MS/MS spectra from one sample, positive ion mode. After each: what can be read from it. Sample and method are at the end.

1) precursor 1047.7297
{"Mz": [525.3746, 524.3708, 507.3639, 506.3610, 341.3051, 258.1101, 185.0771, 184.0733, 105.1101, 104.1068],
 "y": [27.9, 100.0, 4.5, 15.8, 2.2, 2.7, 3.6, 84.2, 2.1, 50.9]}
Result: Composition C52H109N2O14P2+; not identified further. Likely class: Glycerophospholipids. It comes off at 543 s.
Fragment ions: 104.1068 = C5H14NO+; 184.0733 = C5H15NO4P+

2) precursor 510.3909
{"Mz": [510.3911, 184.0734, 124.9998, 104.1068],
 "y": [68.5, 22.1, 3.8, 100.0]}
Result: Likely the lipid LPC O-18:0 (C26H56NO6P, [M+H]+). It comes off at 595 s.
Fragment ions: 104.1068 = C5H14NO+; 184.0734 = C5H15NO4P+; 510.3911 = precursor

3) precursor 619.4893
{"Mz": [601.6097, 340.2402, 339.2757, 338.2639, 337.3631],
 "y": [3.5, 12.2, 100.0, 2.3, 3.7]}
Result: Best ion formula, uncertain: C36H68NaO6+. This scan alone may not settle the call. Much of the strong signal is not assigned to this ion. It comes off at 569 s.

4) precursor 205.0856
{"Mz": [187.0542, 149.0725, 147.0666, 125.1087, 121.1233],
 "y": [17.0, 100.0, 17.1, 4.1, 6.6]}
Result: Best ion formula, uncertain: C12H13O3+. This scan alone may not settle the call. Much of the strong signal is not assigned to this ion. It comes off at 535 s.

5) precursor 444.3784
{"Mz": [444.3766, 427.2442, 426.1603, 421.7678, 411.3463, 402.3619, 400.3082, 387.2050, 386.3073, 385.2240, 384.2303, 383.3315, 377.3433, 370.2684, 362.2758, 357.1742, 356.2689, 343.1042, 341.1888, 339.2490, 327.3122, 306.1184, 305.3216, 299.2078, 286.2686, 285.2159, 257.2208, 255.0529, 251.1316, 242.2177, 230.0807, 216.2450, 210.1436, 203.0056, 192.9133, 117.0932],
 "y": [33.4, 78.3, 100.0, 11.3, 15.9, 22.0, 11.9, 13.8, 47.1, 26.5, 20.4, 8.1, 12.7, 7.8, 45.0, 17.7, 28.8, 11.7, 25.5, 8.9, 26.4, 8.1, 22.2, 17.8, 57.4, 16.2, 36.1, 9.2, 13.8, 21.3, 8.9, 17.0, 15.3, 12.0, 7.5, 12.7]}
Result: Likely siloxane background ion. This scan alone may not settle the call. It comes off at 580 s.

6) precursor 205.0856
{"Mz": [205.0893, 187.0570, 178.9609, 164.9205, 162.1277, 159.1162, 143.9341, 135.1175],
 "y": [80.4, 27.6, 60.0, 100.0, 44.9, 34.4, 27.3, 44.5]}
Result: Best ion formula, uncertain: C12H13O3+. This scan alone may not settle the call. It comes off at 590 s.

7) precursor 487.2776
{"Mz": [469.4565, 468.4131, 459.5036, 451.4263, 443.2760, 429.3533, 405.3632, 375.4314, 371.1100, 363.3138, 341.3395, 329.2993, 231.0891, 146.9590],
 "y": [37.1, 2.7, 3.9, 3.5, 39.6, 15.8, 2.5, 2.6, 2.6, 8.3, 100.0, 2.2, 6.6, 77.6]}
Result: Best ion formula, uncertain: C23H45NaO7P+. This scan alone may not settle the call. It comes off at 552 s.

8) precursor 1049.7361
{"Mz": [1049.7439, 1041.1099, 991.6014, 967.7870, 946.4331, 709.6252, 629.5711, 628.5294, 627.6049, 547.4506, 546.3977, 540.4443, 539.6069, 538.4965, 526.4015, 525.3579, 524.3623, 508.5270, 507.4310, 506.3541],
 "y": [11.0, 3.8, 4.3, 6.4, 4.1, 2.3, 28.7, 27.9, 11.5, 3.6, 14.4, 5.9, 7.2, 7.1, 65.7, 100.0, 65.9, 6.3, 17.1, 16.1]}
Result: Composition C52H109N2O14P2+; not identified further. The selected precursor is its M+2 isotope peak. It comes off at 551 s.

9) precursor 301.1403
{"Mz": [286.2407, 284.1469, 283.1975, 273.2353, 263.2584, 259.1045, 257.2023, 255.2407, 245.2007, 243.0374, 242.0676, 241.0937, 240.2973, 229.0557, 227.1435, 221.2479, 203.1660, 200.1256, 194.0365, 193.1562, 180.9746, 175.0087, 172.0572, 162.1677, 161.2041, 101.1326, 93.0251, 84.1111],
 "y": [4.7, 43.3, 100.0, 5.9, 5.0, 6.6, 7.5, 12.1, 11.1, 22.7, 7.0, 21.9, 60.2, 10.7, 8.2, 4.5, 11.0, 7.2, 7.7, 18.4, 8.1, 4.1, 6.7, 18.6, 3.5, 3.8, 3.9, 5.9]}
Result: Composition C16H22NaO4+; not identified further. Another ion of the same compound would help confirm this. Much of the strong signal is not assigned to this ion. It comes off at 566 s.

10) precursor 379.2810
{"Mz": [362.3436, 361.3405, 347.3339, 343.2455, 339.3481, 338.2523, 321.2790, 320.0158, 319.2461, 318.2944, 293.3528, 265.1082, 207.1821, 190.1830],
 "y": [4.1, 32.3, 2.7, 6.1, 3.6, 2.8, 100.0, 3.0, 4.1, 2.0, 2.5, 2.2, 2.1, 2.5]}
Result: Likely the lipid MG 18:1 (C21H40O4, [M+Na]+). Another ion of the same compound would help confirm this. It comes off at 592 s.
Fragment ions: 321.2790 = C21H37O2+

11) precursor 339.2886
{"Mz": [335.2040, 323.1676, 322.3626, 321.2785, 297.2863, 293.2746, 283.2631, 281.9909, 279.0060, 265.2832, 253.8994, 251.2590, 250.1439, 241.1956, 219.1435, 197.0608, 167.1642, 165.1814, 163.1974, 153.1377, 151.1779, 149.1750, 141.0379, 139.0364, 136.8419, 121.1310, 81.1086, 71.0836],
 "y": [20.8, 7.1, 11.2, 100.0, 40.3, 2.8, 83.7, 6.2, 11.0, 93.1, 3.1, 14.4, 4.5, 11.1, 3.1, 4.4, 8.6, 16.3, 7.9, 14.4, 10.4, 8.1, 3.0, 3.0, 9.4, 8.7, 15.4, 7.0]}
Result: Best ion formula, uncertain: C21H39O3+. Much of the strong signal is not assigned to this ion. It comes off at 598 s.

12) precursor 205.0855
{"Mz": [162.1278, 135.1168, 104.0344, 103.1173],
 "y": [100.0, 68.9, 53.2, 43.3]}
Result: Best ion formula, uncertain: C12H13O3+. This scan alone may not settle the call. It comes off at 560 s.

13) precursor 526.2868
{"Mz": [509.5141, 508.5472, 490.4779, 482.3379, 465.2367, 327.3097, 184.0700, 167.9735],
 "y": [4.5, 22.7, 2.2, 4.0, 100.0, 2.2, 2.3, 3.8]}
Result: Candidate ion formulas, none certain: C25H46NNaO7P+ (score 0.21, explains 45%). It comes off at 568 s.

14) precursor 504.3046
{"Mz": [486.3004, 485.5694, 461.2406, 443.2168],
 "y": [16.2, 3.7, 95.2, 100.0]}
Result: Composition C23H48NNaO7P+; not identified further. This scan alone may not settle the call. Much of the strong signal is not assigned to this ion. It comes off at 563 s.

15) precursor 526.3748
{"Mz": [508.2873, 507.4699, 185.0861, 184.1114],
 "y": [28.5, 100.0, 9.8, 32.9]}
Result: Best ion formula, uncertain: C26H55NO7P+. The selected precursor is its M+2 isotope peak. It comes off at 541 s.

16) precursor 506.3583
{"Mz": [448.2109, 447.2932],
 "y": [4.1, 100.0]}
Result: Best ion formula, uncertain: C26H53NO6P+. Another ion of the same compound would help confirm this. It comes off at 545 s.

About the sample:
Acquired on: LTQ Velos ETD
Method: LC-MS/MS lipidomics positive mode
Run type: pooled QC
Dataset: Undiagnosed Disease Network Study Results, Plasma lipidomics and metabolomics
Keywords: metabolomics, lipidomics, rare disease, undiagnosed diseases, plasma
